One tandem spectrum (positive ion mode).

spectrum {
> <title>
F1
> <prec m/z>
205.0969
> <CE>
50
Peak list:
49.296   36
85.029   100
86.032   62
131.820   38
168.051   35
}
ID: Ion formula C11H13N2O2+; adduct and structure open. Much of the strong signal is not assigned to this ion. RT 6.1 min.

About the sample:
Organism or sample type: Homo sapiens (uninfected)
Instrument: Thermo Orbitrap Exploris 240
Dose: 41 µM
Material: red blood cells
Time: 8 h
Health: uninfected
Run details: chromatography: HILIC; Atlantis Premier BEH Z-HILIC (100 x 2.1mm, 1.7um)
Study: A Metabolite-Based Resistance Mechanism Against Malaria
